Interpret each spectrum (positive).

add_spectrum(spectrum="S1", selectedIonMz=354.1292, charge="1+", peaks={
    70.0660: (0.46, "C4H8N+"),
    72.0816: (0.21, "C4H10N+"),
    86.0971: (0.15, "C5H12N+"),
    110.0719: (0.34, "C5H8N3+"),
    136.0763: (0.15, "C8H10NO+"),
    152.0823: (0.19, "C7H10N3O+"),
    156.0774: (0.66, "C6H10N3O2+ (loss of C9H10O5)"),
    162.0670: (0.53, "C8H8N3O+ (loss of C7H12O6)"),
    180.0781: (0.31, "C8H10N3O2+ (loss of C7H10O5)"),
    193.0975: (0.34, "C10H13N2O2+ (loss of C5H7NO5)"),
    204.0782: (1.00, "C10H10N3O2+ (loss of C5H10O5)"),
    207.1134: (0.23, "C11H15N2O2+ (loss of C4H5NO5)"),
    221.1293: (0.52, "C12H17N2O2+ (loss of C3H3NO5)"),
    222.0884: (0.98, "C10H12N3O3+ (loss of C5H8O4)"),
    228.0987: (0.60, "C9H14N3O4+ (loss of C6H6O3)"),
    259.1298: 0.24,
    318.1022: 0.18,
    336.1104: 0.39
})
Tentative composition C15H20N3O7+. Elutes at 329 s.

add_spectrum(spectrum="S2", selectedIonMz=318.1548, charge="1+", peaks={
    72.0816: (0.23, "C4H10N+"),
    86.0971: (1.00, "C5H12N+"),
    102.0557: 0.04,
    144.1023: (0.18, "C7H14NO2+ (loss of C7H10O5)"),
    148.0608: (0.07, "C5H10NO4+ (loss of C9H14O3)"),
    157.1339: 0.05,
    171.1134: 0.04,
    173.0926: 0.06,
    185.1653: 0.57,
    187.0738: 0.04,
    205.0827: 0.12,
    205.1178: 0.06,
    210.1134: (0.08, "C11H16NO3+ (loss of C3H8O4)"),
    213.1602: 0.07,
    222.0957: 0.03,
    223.0607: (0.08, "C11H11O5+ (loss of C3H13NO2)"),
    258.1146: 0.04,
    272.1499: (0.06, "C13H22NO5+ (loss of CH2O2)")
})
Tentative composition C14H24NO7+. Elutes at 331 s.

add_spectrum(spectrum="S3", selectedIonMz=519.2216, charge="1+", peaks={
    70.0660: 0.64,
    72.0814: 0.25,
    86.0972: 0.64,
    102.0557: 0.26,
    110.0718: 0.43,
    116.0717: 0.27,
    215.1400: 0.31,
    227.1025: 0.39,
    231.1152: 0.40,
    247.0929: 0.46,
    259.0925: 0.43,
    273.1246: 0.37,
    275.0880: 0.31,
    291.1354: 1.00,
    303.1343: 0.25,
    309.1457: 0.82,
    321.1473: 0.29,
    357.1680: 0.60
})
By mass alone: 116.0717 C5H10NO2+, 110.0718 C5H8N3+, 102.0557 C4H8NO2+, 86.0972 C5H12N+, 72.0814 C4H10N+, 70.0660 C4H8N+. Possible markers: 110.0718 (histidine immonium), 86.0972 (leucine or isoleucine immonium), 70.0660 (proline immonium). Elutes at 335 s.

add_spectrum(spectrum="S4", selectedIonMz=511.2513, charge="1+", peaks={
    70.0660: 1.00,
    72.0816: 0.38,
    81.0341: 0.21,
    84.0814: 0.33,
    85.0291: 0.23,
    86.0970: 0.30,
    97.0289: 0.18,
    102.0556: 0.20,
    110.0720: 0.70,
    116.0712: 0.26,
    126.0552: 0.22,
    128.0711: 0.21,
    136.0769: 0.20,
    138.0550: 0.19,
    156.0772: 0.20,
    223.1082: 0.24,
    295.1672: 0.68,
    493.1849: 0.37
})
By mass alone: 156.0772 C6H10N3O2+, 136.0769 C8H10NO+, 128.0711 C6H10NO2+, 126.0552 C6H8NO2+, 116.0712 C5H10NO2+, 110.0720 C5H8N3+, 102.0556 C4H8NO2+, 97.0289 C5H5O2+, 86.0970 C5H12N+, 85.0291 C4H5O2+, 84.0814 C5H10N+, 81.0341 C5H5O+, 72.0816 C4H10N+, 70.0660 C4H8N+. Possible markers: 136.0769 (tyrosine immonium), 110.0720 (histidine immonium), 86.0970 (leucine or isoleucine immonium). Elutes at 338 s.

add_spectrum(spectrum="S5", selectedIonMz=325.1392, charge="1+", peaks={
    70.0660: (0.06, "C4H8N+"),
    72.0816: (0.02, "C4H10N+"),
    81.0343: (0.01, "C5H5O+"),
    84.0452: (0.01, "C4H6NO+"),
    84.0815: (0.02, "C5H10N+"),
    86.0971: (0.02, "C5H12N+"),
    110.0714: 0.02,
    163.0871: (0.16, "C9H11N2O+ (loss of C6H10O5)"),
    193.1337: (0.02, "C11H17N2O+ (loss of C4H4O5)"),
    196.1086: 0.14,
    208.1171: 0.02,
    226.1191: 0.04,
    235.1084: (0.08, "C12H15N2O3+ (loss of C3H6O3)"),
    239.1034: (0.03, "C11H15N2O4+ (loss of C4H6O2)"),
    254.1141: 0.05,
    289.1193: (0.01, "C15H17N2O4+ (loss of 2 H2O)"),
    307.1305: (0.05, "C15H19N2O5+ (loss of H2O)"),
    325.1400: (1.00, "C15H21N2O6+ precursor")
})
Tentative composition C15H21N2O6+. Elutes at 340 s.

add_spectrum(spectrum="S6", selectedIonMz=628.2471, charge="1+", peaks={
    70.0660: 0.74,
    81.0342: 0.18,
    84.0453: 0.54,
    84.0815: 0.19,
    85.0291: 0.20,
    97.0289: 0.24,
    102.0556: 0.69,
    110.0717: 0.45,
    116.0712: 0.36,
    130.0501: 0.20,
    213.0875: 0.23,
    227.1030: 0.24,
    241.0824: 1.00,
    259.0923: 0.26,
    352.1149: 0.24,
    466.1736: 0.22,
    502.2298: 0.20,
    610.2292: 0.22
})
By mass alone: 130.0501 C5H8NO3+, 116.0712 C5H10NO2+, 110.0717 C5H8N3+, 102.0556 C4H8NO2+, 97.0289 C5H5O2+, 85.0291 C4H5O2+, 84.0815 C5H10N+, 84.0453 C4H6NO+, 81.0342 C5H5O+, 70.0660 C4H8N+. Possible markers: 110.0717 (histidine immonium), 84.0815 (lysine or pipecolate immonium), 84.0453 (glutamate or glutamine fragment). Elutes at 341 s.

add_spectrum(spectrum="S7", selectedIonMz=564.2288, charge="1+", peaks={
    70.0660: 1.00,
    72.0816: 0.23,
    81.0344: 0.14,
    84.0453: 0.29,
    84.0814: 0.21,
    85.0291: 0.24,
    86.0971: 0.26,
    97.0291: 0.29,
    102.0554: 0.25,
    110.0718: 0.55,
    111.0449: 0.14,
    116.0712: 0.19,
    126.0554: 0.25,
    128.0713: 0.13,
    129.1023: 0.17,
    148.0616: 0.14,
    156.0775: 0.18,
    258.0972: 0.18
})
By mass alone: 156.0775 C6H10N3O2+, 128.0713 C6H10NO2+, 126.0554 C6H8NO2+, 116.0712 C5H10NO2+, 111.0449 C6H7O2+, 110.0718 C5H8N3+, 102.0554 C4H8NO2+, 97.0291 C5H5O2+, 86.0971 C5H12N+, 85.0291 C4H5O2+, 84.0814 C5H10N+, 84.0453 C4H6NO+, 81.0344 C5H5O+, 72.0816 C4H10N+, 70.0660 C4H8N+. Possible markers: 110.0718 (histidine immonium), 86.0971 (leucine or isoleucine immonium), 84.0814 (lysine or pipecolate immonium). Elutes at 341 s.

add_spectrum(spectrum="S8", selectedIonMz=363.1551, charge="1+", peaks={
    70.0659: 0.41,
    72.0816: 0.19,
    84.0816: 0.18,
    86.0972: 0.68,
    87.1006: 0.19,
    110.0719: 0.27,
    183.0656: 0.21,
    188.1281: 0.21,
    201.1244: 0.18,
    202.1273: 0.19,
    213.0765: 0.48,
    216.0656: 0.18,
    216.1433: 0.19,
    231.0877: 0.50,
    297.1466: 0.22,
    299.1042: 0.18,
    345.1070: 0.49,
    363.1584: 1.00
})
By mass alone: 110.0719 C5H8N3+, 86.0972 C5H12N+, 84.0816 C5H10N+, 72.0816 C4H10N+, 70.0659 C4H8N+. Possible markers: 110.0719 (histidine immonium), 86.0972 (leucine or isoleucine immonium), 84.0816 (lysine or pipecolate immonium). Elutes at 343 s.

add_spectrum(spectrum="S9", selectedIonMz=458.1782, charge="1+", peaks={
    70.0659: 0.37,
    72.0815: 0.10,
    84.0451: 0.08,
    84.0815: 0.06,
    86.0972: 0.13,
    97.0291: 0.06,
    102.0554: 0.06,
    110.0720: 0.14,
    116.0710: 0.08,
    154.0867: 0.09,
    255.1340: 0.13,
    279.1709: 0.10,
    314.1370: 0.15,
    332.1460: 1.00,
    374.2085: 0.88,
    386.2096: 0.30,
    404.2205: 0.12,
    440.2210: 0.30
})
By mass alone: 154.0867 C8H12NO2+, 116.0710 C5H10NO2+, 110.0720 C5H8N3+, 102.0554 C4H8NO2+, 97.0291 C5H5O2+, 86.0972 C5H12N+, 84.0815 C5H10N+, 84.0451 C4H6NO+, 72.0815 C4H10N+, 70.0659 C4H8N+. Possible markers: 70.0659 (proline immonium). Elutes at 343 s.

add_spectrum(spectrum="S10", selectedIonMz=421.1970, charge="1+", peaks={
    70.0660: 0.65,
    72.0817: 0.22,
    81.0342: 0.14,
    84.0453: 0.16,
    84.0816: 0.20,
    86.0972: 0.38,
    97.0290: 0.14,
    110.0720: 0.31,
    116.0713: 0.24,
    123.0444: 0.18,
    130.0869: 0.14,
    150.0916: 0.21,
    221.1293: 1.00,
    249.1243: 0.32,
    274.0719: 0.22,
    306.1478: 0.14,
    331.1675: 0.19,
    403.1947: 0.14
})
By mass alone: 130.0869 C6H12NO2+, 123.0444 C7H7O2+, 116.0713 C5H10NO2+, 110.0720 C5H8N3+, 97.0290 C5H5O2+, 86.0972 C5H12N+, 84.0816 C5H10N+, 84.0453 C4H6NO+, 81.0342 C5H5O+, 72.0817 C4H10N+, 70.0660 C4H8N+. Possible markers: 110.0720 (histidine immonium), 86.0972 (leucine or isoleucine immonium), 84.0816 (lysine or pipecolate immonium). Formula candidates: C21H29N2O7+ (87% of fragment height). Elutes at 343 s.

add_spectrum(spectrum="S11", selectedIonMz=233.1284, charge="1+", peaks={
    56.0503: (0.06, "C3H6N+ (loss of C10H11NO2)"),
    70.0659: (0.15, "C4H8N+ (loss of C9H9NO2)"),
    72.0816: (0.42, "C4H10N+ (loss of C9H7NO2)"),
    74.0608: (0.89, "C3H8NO+ (loss of C10H9NO)"),
    84.0451: 0.03,
    86.0972: (0.40, "C5H12N+ (loss of C8H5NO2)"),
    101.0716: 0.04,
    110.0719: 0.04,
    132.1023: 0.32,
    156.0772: 0.08,
    169.1339: 0.04,
    187.0871: (0.96, "C11H11N2O+ (loss of C2H6O)"),
    187.1444: 0.27,
    188.0908: 0.05,
    188.1284: 0.07,
    215.0830: 0.03,
    215.1411: 0.05,
    233.1293: (1.00, "C13H17N2O2+ precursor")
})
Tentative composition C13H17N2O2+. Elutes at 344 s.

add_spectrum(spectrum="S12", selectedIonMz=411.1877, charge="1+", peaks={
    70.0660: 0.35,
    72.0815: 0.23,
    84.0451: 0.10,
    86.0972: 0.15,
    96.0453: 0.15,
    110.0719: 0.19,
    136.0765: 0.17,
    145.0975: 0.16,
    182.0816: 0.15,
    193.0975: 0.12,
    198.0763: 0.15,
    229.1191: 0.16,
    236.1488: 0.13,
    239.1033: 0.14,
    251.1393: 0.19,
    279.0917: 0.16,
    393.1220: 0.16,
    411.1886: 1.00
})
By mass alone: 145.0975 C6H13N2O2+, 136.0765 C8H10NO+, 110.0719 C5H8N3+, 96.0453 C5H6NO+, 86.0972 C5H12N+, 84.0451 C4H6NO+, 72.0815 C4H10N+, 70.0660 C4H8N+. Possible markers: 136.0765 (tyrosine immonium), 110.0719 (histidine immonium), 86.0972 (leucine or isoleucine immonium). Formula candidates: C18H27N4O7+ (90% of fragment height). Elutes at 345 s.

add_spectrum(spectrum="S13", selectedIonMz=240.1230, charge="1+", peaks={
    76.0401: (1.00, "C2H6NO2+ (loss of C10H12O2)"),
    81.0342: (0.18, "C5H5O+ (loss of C7H13NO3)"),
    119.0496: (0.41, "C8H7O+ (loss of C4H11NO3)"),
    136.0761: (0.18, "C8H10NO+ (loss of C4H8O3)"),
    138.0553: (0.16, "C7H8NO2+ (loss of C5H10O2)"),
    148.0761: (0.16, "C9H10NO+ (loss of C3H8O3)"),
    150.0553: (0.11, "C8H8NO2+ (loss of C4H10O2)"),
    168.0659: (0.09, "C8H10NO3+ (loss of C4H8O)"),
    176.0711: (0.22, "C10H10NO2+ (loss of C2H8O2)"),
    178.0866: (0.09, "C10H12NO2+ (loss of C2H6O2)"),
    192.0659: (0.09, "C10H10NO3+ (loss of C2H8O)"),
    194.0825: (0.54, "C10H12NO3+ (loss of C2H6O)"),
    194.1165: 0.13,
    204.0661: 0.17,
    208.0609: 0.13,
    222.0766: 0.55,
    222.1119: 0.10,
    240.1231: (0.53, "C12H18NO4+ precursor")
})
C12H18NO4+; most likely C12H17NO4 as [M+H]+. No structure assigned. Class: Carboxylic acids and derivatives. Elutes at 346 s.

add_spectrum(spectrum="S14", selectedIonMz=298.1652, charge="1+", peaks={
    70.0659: (1.00, "C4H8N+"),
    72.0816: (0.14, "C4H10N+"),
    84.0816: (0.06, "C5H10N+"),
    86.0972: (0.06, "C5H12N+"),
    110.0718: 0.06,
    111.0446: (0.06, "C6H7O2+ (loss of C9H17NO3)"),
    120.0813: (0.07, "C8H10N+ (loss of C7H14O5)"),
    151.0757: (0.07, "C9H11O2+ (loss of C6H13NO3)"),
    156.0773: 0.06,
    166.0867: (0.09, "C9H12NO2+ (loss of C6H12O3)"),
    193.0864: (0.65, "C11H13O3+ (loss of C4H11NO2)"),
    211.1446: 0.17,
    234.1135: (0.20, "C13H16NO3+ (loss of C2H8O2)"),
    252.1232: (0.11, "C13H18NO4+ (loss of C2H6O)"),
    262.1078: 0.19,
    280.1186: 0.23,
    280.1542: 0.13,
    298.1683: (0.17, "C15H24NO5+ precursor")
})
Tentative composition C15H24NO5+. Elutes at 349 s.

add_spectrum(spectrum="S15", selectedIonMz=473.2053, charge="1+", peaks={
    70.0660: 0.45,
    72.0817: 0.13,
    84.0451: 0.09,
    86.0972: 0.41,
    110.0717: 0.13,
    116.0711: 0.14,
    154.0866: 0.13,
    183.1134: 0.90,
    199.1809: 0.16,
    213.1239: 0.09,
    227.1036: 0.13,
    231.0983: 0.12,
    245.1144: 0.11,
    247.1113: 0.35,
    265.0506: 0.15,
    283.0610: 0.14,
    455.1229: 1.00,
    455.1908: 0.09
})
By mass alone: 116.0711 C5H10NO2+, 110.0717 C5H8N3+, 86.0972 C5H12N+, 84.0451 C4H6NO+, 72.0817 C4H10N+, 70.0660 C4H8N+. Possible markers: 86.0972 (leucine or isoleucine immonium), 70.0660 (proline immonium). Elutes at 349 s.

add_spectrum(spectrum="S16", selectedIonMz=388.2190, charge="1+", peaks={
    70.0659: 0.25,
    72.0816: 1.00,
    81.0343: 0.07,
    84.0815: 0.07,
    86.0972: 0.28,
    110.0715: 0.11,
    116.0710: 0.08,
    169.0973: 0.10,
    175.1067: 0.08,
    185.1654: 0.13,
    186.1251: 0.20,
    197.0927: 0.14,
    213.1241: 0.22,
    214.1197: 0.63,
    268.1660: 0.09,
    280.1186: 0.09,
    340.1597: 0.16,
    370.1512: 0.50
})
By mass alone: 116.0710 C5H10NO2+, 110.0715 C5H8N3+, 86.0972 C5H12N+, 84.0815 C5H10N+, 81.0343 C5H5O+, 72.0816 C4H10N+, 70.0659 C4H8N+. Possible markers: 86.0972 (leucine or isoleucine immonium), 70.0659 (proline immonium). Elutes at 351 s.

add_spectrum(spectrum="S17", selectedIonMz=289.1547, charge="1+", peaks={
    72.0816: (0.20, "C4H10N+"),
    73.0849: 0.07,
    86.0972: (0.32, "C5H12N+"),
    87.1004: 0.16,
    140.0347: (0.12, "C6H6NO3+ (loss of C10H15N)"),
    152.0710: (0.13, "C8H10NO2+ (loss of C8H11NO)"),
    166.0503: (1.00, "C8H8NO3+ (loss of C8H13N)"),
    167.0582: (0.26, "C8H9NO3+•"),
    176.0712: (0.19, "C10H10NO2+ (loss of C6H11NO)"),
    185.1654: 0.12,
    186.1689: 0.31,
    189.1239: (0.05, "C8H17N2O3+ (loss of C8H4)"),
    190.1275: 0.07,
    194.0817: (0.13, "C10H12NO3+ (loss of C6H9N)"),
    230.0820: (0.08, "C13H12NO3+ (loss of C3H9N)"),
    243.1505: (0.06, "C15H19N2O+ (loss of CH2O2)"),
    272.0918: 0.05,
    289.1562: (0.16, "C16H21N2O3+ precursor")
})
C16H21N2O3+; most likely C16H20N2O3 as [M+H]+. No structure assigned. Elutes at 351 s.

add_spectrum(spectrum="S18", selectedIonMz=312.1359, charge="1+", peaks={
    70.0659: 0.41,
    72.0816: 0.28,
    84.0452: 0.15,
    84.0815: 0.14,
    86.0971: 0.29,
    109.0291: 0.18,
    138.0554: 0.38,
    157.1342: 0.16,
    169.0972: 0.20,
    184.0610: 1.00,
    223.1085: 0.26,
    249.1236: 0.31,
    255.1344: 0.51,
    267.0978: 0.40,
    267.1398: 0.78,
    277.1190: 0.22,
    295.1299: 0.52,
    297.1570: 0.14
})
By mass alone: 157.1342 C8H17N2O+, 138.0554 C7H8NO2+, 109.0291 C6H5O2+, 86.0971 C5H12N+, 84.0815 C5H10N+, 84.0452 C4H6NO+, 72.0816 C4H10N+, 70.0659 C4H8N+. Possible markers: 86.0971 (leucine or isoleucine immonium), 70.0659 (proline immonium). Elutes at 352 s.

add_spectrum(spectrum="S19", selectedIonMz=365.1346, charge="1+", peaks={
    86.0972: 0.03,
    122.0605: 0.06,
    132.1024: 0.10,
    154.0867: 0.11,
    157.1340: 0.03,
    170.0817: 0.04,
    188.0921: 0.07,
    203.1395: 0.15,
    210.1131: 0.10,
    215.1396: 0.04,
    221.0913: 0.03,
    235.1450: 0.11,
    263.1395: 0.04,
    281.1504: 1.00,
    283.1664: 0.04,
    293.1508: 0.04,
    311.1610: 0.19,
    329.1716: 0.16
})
Tentative composition C20H22NaO5+. This spectrum alone may not be enough to confirm it. Elutes at 353 s.

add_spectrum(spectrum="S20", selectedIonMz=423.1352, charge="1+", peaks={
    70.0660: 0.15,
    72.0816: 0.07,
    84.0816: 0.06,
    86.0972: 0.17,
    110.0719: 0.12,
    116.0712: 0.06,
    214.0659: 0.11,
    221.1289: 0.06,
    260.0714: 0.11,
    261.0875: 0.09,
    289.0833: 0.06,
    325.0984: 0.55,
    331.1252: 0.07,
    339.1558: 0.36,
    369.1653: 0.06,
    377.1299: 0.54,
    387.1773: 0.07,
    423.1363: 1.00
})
By mass alone: 116.0712 C5H10NO2+, 110.0719 C5H8N3+, 86.0972 C5H12N+, 84.0816 C5H10N+, 72.0816 C4H10N+, 70.0660 C4H8N+. Possible markers: 110.0719 (histidine immonium), 86.0972 (leucine or isoleucine immonium), 70.0660 (proline immonium). Elutes at 355 s.

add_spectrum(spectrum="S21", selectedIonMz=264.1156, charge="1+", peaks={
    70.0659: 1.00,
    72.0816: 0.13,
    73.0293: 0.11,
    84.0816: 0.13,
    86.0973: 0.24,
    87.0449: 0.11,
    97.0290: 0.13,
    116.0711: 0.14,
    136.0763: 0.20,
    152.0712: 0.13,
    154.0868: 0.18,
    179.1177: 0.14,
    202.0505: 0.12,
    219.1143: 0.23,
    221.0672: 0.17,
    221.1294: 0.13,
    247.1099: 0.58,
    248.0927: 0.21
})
By mass alone: 136.0763 C8H10NO+, 86.0973 C5H12N+, 84.0816 C5H10N+, 72.0816 C4H10N+, 70.0659 C4H8N+. Possible markers: 136.0763 (tyrosine immonium), 86.0973 (leucine or isoleucine immonium), 70.0659 (proline immonium). Elutes at 356 s.

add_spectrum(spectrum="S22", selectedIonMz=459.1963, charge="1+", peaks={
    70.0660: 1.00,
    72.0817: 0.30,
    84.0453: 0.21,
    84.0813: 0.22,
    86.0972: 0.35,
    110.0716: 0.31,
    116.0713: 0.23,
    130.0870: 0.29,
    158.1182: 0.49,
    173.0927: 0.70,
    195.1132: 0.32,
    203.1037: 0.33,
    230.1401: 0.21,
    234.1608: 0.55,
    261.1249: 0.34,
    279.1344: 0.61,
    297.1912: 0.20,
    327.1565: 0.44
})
Losses from the precursor: C5H8O4 to 327.1565, C6H12O6 to 279.1344. Formula candidates: C19H28N6NaO6+ (95% of fragment height); C20H31N2O10+ (84% of fragment height). If right, neutral C19H28N6O6, [M+Na]+. If C19H28N6NaO6+: fragments: 261.1249 C14H17N2O3+, 234.1608 C13H20N3O+, 203.1037 C8H15N2O4+, 195.1132 C10H15N2O2+, 173.0927 C7H13N2O3+, 158.1182 C8H16NO2+, 130.0870 C6H12NO2+, 116.0713 C5H10NO2+, 110.0716 C5H8N3+, 86.0972 C5H12N+, 84.0813 C5H10N+, 84.0453 C4H6NO+, 72.0817 C4H10N+, 70.0660 C4H8N+. Elutes at 357 s.

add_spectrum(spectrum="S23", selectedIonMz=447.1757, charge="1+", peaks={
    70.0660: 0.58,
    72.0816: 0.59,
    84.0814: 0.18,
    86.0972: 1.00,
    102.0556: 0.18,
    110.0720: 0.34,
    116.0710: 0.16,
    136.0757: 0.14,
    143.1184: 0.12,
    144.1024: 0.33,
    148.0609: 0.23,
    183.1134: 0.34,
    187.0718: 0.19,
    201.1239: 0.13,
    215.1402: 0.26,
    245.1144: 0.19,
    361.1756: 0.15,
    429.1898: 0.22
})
Formula candidates: C22H27N2O8+ (90% of fragment height). If right, neutral C22H26N2O8, [M+H]+. If C22H27N2O8+: fragment formulas: 245.1144 C10H17N2O5+, 215.1402 C10H19N2O3+, 201.1239 C9H17N2O3+, 187.0718 C7H11N2O4+, 183.1134 C9H15N2O2+, 148.0609 C5H10NO4+, 144.1024 C7H14NO2+, 143.1184 C7H15N2O+, 136.0757 C8H10NO+, 116.0710 C5H10NO2+, 102.0556 C4H8NO2+, 86.0972 C5H12N+, 84.0814 C5H10N+, 72.0816 C4H10N+, 70.0660 C4H8N+. Elutes at 358 s.

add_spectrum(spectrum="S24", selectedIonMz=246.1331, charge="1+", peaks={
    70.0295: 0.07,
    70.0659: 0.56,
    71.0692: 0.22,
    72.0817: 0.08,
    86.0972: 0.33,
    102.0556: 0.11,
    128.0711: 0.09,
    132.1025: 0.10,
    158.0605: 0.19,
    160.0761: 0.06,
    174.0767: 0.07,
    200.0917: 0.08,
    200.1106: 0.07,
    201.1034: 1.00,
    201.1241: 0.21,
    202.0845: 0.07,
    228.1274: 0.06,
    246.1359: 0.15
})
By mass alone: 132.1025 C6H14NO2+, 128.0711 C6H10NO2+, 102.0556 C4H8NO2+, 86.0972 C5H12N+, 72.0817 C4H10N+, 70.0659 C4H8N+, 70.0295 C3H4NO+. Possible markers: 86.0972 (leucine or isoleucine immonium), 70.0659 (proline immonium). Elutes at 359 s.

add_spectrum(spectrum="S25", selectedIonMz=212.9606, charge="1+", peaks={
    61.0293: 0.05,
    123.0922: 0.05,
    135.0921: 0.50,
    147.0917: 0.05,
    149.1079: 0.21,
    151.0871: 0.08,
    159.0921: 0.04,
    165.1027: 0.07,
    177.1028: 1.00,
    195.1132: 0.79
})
No annotation. Elutes at 359 s.

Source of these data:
Source given for the study: cereal vinegar sediment (food)
Instrument: Q Exactive HF-X
Study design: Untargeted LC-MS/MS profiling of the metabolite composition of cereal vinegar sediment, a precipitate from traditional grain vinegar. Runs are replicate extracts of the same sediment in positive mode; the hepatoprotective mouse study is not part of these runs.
Preparation in this study: 100 mg sediment extracted with 80% methanol containing 2-chlorophenylalanine, bead grinding, ultrasonication, centrifugation, 0.22 um filtration. Vanquish UHPLC, HSS T3 column, Q Exactive HF-X, positive mode, DDA HCD.
Material: cereal vinegar sediment
Method: positive mode, HSS T3, Q Exactive HF-X
Extract: 80% methanol
Dataset: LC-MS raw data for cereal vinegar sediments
Tags: cereal vinegar sediment, LC-MS
